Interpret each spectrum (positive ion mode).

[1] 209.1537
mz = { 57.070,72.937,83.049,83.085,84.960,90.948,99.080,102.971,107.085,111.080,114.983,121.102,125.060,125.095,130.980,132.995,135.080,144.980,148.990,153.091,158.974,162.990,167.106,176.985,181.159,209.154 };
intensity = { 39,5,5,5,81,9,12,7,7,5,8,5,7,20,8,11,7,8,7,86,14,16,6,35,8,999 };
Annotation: Likely formula C13H20O2 ([M+H]+, ion C13H21O2+). The spectrum may be mixed. Observed at 11.2 min. Energy setting: 32.

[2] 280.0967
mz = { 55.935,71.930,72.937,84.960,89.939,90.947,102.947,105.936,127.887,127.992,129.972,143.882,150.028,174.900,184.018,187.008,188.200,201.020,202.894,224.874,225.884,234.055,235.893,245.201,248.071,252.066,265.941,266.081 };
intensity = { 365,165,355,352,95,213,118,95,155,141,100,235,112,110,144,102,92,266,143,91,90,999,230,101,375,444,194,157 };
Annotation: Reads as iron adduct ion (FeC10H24O5+). Observed at 11.2 min. Energy setting: 32.

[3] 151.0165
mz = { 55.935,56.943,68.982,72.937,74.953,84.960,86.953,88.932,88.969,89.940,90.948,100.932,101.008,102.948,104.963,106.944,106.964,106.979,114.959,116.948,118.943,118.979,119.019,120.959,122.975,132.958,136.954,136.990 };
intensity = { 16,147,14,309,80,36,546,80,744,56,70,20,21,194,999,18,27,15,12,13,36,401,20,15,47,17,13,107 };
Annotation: Reads as inorganic or metal-containing ion. The spectrum may be mixed. Observed at 11.3 min. Energy setting: 32.

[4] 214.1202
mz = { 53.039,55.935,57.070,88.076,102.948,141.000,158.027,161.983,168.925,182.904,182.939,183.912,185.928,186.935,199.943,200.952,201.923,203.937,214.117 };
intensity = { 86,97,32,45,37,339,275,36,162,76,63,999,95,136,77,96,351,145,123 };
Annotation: Composition C12H17NNaO+; not identified further. This ion alone may not settle the call. Some main peaks are unassigned, so the spectrum may be mixed. The spectrum may be mixed. Observed at 11.2 min. Energy setting: 32.

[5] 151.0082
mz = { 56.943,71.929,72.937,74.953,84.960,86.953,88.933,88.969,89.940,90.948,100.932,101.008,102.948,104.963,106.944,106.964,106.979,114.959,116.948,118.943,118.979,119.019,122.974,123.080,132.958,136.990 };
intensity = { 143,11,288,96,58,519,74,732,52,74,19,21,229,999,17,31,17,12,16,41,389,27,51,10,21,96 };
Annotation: Reads as inorganic or metal-containing ion. Observed at 11.3 min. Energy setting: 32.

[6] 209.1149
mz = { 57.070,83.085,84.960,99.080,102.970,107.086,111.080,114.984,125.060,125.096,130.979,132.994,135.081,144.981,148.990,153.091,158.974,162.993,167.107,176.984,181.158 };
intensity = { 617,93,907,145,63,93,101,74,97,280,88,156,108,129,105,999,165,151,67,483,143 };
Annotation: Likely formula C10H18O3 ([M+Na]+, ion C10H18NaO3+). This ion alone may not settle the call. The spectrum may be mixed. Observed at 11.3 min. Energy setting: 32.
Peak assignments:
57.070 = C4H9+ loss of C6H9NaO3
83.085 = C6H11+ loss of C4H7NaO3
99.080 = C6H11O+ loss of C4H7NaO2
107.086 = C8H11+ loss of C2H7NaO3
111.080 = C7H11O+ loss of C3H7NaO2
125.060 = C7H9O2+ loss of C3H9NaO
125.096 = C8H13O+ loss of C2H5NaO2
135.081 = C9H11O+ loss of CH7NaO2
153.091 = C9H13O2+ loss of CH5NaO
167.107 = C10H15O2+ loss of H3NaO

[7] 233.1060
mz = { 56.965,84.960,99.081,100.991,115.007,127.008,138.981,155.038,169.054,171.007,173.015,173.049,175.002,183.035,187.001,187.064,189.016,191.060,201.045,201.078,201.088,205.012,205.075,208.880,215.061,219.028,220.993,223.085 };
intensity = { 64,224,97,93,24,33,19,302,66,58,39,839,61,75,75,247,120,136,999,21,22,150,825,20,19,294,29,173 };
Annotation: Neutral losses: C2H4 to 205.075. Small ions: 99.081 C6H11O+. No confident formula. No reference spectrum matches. The spectrum may be mixed. Observed at 11.2 min. Energy setting: 32.

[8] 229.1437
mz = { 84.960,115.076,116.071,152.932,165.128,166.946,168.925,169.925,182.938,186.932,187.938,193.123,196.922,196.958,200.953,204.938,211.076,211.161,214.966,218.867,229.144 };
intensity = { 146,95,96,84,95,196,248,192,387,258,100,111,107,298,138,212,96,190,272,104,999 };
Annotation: Small ions: 165.128 C11H17O+. No confident formula. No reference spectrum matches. The spectrum may be mixed. Observed at 11.2 min. Energy setting: 32.

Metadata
Organism or sample type: Homo sapiens
Instrument: Thermo Q Exactive HF-X Orbitrap
Material: NIST SRM 1950 blood plasma
Run type: standard
Sample: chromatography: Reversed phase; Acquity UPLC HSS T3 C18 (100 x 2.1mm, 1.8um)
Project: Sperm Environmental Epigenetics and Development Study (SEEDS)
